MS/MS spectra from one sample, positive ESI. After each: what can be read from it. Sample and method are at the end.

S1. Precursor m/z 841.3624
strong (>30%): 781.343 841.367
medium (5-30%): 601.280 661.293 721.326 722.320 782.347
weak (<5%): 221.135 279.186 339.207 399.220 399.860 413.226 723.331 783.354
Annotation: Neutral losses: C2H4O2 to 781.343, C6H12O6 to 661.293. No confident formula. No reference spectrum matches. tR 5.7 min.

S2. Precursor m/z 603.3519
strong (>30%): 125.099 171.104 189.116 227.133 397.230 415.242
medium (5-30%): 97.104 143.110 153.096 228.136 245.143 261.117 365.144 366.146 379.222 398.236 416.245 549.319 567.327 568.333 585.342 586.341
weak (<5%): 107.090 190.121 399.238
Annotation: Neutral losses: H2O to 585.342, 2 H2O to 567.327. No confident formula. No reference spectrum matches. tR 5.8 min.

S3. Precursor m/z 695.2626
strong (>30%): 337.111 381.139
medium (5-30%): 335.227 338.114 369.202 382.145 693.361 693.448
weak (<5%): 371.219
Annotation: Candidate ion formulas, none certain: C27H43N4O17+ 0.09. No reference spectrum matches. tR 5.9 min.

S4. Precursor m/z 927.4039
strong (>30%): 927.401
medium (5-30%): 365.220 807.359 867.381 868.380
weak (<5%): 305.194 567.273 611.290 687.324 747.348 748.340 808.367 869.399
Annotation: Neutral losses: C2H4O2 to 867.381, C6H12O6 to 747.348. No confident formula. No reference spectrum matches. tR 5.9 min.

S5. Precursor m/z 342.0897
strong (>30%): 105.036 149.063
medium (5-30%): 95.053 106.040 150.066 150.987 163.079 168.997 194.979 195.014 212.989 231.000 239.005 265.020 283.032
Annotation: Candidate ion formulas, none certain: C17H16N3O3S+ 0.62. Top candidate: [M+H]+ of C17H15N3O3S. Under C17H16N3O3S+: assigned ions: 168.997 C7H5O3S+, 105.036 C4H9OS+. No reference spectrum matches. tR 6.0 min.

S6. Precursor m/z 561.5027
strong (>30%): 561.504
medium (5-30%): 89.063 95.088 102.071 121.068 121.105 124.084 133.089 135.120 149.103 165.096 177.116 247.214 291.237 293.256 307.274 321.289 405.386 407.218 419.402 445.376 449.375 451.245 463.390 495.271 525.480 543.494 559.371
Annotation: Neutral losses: H2O to 543.494, 2 H2O to 525.480. Small ions: 95.088 C7H11+. No confident formula. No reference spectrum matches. tR 6.9 min.

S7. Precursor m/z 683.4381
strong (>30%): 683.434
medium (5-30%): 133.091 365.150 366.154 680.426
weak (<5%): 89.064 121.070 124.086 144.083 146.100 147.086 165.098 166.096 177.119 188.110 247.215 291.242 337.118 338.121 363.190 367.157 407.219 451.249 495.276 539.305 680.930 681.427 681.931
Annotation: Tentative composition C35H64NaO11+. This scan alone may not settle the call. tR 7.0 min.

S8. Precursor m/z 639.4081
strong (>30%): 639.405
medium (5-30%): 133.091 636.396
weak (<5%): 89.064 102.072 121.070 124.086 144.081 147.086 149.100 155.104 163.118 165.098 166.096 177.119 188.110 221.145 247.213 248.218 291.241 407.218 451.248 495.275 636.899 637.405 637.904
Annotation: Tentative composition C33H60NaO10+. This scan alone may not settle the call. tR 7.0 min.

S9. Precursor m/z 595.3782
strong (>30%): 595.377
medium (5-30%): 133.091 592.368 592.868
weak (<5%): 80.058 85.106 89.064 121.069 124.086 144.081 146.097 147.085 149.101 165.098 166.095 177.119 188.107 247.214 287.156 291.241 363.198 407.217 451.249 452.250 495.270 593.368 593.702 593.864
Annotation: Tentative composition C31H56NaO9+. This scan alone may not settle the call. tR 7.0 min.

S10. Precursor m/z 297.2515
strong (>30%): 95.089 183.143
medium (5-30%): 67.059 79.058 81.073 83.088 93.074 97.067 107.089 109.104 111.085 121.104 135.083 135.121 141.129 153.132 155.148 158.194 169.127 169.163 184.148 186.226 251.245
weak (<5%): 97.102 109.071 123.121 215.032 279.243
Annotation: Neutral losses: CH2O2 to 251.245. Small ions: 83.088 C6H11+. No confident formula. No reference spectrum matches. tR 7.1 min.

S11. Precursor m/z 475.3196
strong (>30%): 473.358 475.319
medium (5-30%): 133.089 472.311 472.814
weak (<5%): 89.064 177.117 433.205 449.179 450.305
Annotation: Tentative composition C27H43N2O5+. This spectrum alone may not be enough to confirm it. tR 7.2 min.

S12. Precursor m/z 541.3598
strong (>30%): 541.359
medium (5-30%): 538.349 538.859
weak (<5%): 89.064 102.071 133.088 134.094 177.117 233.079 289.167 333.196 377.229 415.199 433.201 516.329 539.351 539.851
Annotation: Tentative composition C26H53O11+. This spectrum alone may not be enough to confirm it. tR 7.3 min.

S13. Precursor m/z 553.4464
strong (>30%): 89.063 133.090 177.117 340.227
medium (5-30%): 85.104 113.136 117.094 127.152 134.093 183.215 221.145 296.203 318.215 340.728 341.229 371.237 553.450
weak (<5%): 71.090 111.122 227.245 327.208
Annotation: Tentative composition C28H61N2O8+. Another ion of the same compound would help confirm this. tR 7.5 min.
Peaks: 296.203 C20H26NO+ | 371.237 C15H35N2O8+

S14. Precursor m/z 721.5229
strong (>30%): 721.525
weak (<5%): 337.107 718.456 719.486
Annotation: The ion is C40H74NaO9+. Another ion of the same compound would help confirm this. tR 7.9 min.

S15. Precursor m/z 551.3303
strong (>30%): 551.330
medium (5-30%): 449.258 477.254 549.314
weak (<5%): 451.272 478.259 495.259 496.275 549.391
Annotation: Tentative composition C33H44FN2O4+. This scan alone may not settle the call. tR 8.4 min.
Possible structures for C33H43FN2O4 [M+H]+ (probability): Cc1nc2c(cc(C3CCC(C)(C)CC3)n2C)c(-c2cc(F)c3c(c2C)CCCO3)c1C(OC(C)(C)C)C(=O)O: 27% | none of these: 73%
Peaks: 477.254 C29H34FN2O3+ loss of C4H10O | 551.330 C33H44FN2O4+ (precursor)

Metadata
Sample origin: Homo sapiens
Instrument: maXis
Preparation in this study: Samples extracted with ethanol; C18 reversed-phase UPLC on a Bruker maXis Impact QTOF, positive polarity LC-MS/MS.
Method: C18 RP-UPLC maXis Impact positive mode
Clinical group: healthy late preterm infant
Material: skin swab
Repository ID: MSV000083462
